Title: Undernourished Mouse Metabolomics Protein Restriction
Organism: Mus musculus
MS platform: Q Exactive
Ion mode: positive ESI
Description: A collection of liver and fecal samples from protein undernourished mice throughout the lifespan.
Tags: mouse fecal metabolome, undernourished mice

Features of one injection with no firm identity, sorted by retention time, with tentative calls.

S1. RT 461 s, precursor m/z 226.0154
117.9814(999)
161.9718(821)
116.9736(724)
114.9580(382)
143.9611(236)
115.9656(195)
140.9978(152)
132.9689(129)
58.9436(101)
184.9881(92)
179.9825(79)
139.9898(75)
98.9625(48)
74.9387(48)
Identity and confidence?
Likely inorganic or metal-containing ion.

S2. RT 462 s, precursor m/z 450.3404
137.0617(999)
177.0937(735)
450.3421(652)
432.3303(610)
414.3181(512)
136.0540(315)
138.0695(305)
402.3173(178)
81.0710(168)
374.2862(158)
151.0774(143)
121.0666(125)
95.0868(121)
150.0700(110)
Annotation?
Neutral losses: H2O to 432.3303, 2 H2O to 414.3181.

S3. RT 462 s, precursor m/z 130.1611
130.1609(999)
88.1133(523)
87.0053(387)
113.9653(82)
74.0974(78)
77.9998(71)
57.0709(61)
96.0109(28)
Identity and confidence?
Neutral losses: C3H6 to 88.1133, C4H8 to 74.0974. By mass alone: 74.0974 C4H12N+, 57.0709 C4H9+.

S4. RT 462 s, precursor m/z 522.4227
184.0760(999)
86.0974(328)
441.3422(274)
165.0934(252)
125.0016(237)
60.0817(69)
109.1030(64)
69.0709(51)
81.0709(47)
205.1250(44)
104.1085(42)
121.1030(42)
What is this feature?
By mass alone: 86.0974 C5H12N+, 69.0709 C5H9+, 60.0817 C3H10N+.

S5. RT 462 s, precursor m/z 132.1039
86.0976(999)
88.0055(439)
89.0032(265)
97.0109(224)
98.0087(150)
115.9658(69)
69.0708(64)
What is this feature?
Neutral losses: CH2O2 to 86.0976. By mass alone: 69.0708 C5H9+.

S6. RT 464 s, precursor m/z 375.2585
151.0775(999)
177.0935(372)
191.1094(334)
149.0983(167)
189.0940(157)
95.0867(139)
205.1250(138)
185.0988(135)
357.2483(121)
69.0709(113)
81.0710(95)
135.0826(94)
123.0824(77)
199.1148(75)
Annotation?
Neutral losses: H2O to 357.2483. By mass alone: 69.0709 C5H9+.

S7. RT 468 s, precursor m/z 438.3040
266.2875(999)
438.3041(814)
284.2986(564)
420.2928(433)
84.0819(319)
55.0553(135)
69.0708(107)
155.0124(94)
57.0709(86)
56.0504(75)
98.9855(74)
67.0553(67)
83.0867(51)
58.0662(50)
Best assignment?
Neutral losses: H2O to 420.2928. By mass alone: 69.0708 C5H9+, 67.0553 C5H7+, 57.0709 C4H9+, 56.0504 C3H6N+.

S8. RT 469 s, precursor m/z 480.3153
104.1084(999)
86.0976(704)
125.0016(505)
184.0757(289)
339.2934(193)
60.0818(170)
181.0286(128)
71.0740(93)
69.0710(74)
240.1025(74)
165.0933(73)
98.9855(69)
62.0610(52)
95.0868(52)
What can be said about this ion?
Tentative composition C27H46NO4S+. The call may need more than this one scan.
